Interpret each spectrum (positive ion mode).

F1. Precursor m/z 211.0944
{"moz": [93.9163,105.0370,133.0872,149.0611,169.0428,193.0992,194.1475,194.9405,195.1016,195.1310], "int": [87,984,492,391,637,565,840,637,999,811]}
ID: Ion formula probably C11H15O4+. A better scan would help confirm this. Much of the strong signal is not assigned to this ion. RT 111 s.

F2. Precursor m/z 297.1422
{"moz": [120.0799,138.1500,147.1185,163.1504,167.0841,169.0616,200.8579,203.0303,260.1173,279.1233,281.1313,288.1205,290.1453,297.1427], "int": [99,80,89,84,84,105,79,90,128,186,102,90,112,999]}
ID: Ion formula probably C12H22N2NaO5+. A better scan would help confirm this. RT 123 s.

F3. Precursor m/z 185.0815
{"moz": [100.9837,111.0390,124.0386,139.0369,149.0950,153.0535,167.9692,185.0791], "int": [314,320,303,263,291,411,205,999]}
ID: Composition C9H13O4+; not identified further. A better scan would help confirm this. RT 139 s.

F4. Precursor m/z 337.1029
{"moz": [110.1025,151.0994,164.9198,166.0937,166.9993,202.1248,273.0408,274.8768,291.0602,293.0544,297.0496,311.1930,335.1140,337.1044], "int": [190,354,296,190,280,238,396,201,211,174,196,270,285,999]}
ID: Composition C18H18NaO5+; not identified further. This ion alone may not settle the call. Much of the strong signal is not assigned to this ion. RT 109 s.

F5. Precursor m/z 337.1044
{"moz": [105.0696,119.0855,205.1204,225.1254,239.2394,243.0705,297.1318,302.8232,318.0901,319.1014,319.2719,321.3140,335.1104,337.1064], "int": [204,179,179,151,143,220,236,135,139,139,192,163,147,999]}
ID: Ion formula probably C18H18NaO5+. This ion alone may not settle the call. RT 106 s.

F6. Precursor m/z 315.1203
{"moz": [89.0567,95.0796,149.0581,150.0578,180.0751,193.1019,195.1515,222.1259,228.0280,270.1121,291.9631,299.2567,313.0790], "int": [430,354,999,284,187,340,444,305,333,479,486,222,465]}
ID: Ion formula probably C18H19O5+. A better scan would help confirm this. Much of the strong signal is not assigned to this ion. RT 119 s.

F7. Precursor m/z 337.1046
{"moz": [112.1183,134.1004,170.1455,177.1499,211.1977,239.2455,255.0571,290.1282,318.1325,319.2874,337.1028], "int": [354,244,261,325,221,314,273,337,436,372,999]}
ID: Ion formula probably C18H18NaO5+. This ion alone may not settle the call. Much of the strong signal is not assigned to this ion. RT 132 s.

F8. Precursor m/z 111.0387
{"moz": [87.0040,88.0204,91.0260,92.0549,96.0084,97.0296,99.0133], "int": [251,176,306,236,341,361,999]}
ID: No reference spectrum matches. No confident formula. RT 136 s.

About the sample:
Source: Homo sapiens
Instrument: maXis
Method: C18 positive ESI, maXis Q-TOF
Treatment: personal products resumed
Time: week 8
Material: skin swab, Armpit
Clinical group: healthy
Dataset: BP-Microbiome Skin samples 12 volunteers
